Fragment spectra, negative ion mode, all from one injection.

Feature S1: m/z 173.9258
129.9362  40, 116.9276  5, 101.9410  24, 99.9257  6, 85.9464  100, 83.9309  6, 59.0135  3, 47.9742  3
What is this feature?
Likely inorganic or metal-containing ion. Confidence 0.80. Eluted at 5.8 min. Collision energy 30.

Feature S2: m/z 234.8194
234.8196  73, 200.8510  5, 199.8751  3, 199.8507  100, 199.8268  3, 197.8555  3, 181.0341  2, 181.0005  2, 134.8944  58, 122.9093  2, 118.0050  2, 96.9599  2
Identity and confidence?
Likely inorganic or metal-containing ion. Confidence 0.80. Eluted at 5.7 min. Collision energy 30.

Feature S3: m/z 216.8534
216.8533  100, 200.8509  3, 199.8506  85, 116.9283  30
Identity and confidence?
Likely inorganic or metal-containing ion. Confidence 0.80. Eluted at 5.8 min. Collision energy 30.

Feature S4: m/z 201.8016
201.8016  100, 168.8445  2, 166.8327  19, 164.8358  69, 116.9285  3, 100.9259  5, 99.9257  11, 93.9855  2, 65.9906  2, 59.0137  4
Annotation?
Likely inorganic or metal-containing ion. Confidence 0.80. Eluted at 5.7 min. Collision energy 30.

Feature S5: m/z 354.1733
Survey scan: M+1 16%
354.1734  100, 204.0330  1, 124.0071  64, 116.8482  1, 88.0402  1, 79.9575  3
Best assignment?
Tentative formulas, best first: C18H28NO4S- (score 0.65, explains 92%). The first would be C18H29NO4S as [M-H]-. Eluted at 5.7 min. Collision energy 30.

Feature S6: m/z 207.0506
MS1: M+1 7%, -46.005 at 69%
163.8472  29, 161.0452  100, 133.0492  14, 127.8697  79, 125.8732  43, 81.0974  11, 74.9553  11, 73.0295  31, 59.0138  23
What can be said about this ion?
Ion formula C7H11O7-; adduct and structure open. Eluted at 5.8 min. Collision energy 30.

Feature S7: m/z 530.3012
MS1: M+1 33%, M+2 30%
530.2942  13, 480.3082  46, 450.2136  9, 446.1804  4, 432.2024  3, 408.2028  7, 390.1909  1, 256.2355  1, 255.2324  100 (C16H31O2-), 242.0798  3, 224.0686  9, 223.9825  2, 222.9802  2, 196.2467  1, 185.8226  1, 181.9715  2, 180.9706  2, 117.9283  13, 116.9283  36, 101.9335  3, 100.9336  5
What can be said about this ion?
Likely the lipid LPC 16:0 (C24H50NO7P, [M+Cl]-). This scan alone may not settle the call. Confidence 0.79. Eluted at 5.7 min. Collision energy 30.

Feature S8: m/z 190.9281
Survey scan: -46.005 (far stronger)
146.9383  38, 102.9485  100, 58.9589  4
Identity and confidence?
Likely inorganic or metal-containing ion. Confidence 0.80. Eluted at 5.7 min. Collision energy 30.

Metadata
Species: Mus musculus
Mass spectrometer: Thermo Orbitrap Exploris 120
Preparation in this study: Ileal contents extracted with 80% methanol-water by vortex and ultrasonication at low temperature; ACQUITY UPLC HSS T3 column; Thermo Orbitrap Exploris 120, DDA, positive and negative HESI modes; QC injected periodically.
Sample metadata: strain: C57BL/6J; treatment: saline control (gavage); time: 8 weeks; material: ileal contents; extract: 80% methanol-water; dose: 0 mg/kg
Dataset: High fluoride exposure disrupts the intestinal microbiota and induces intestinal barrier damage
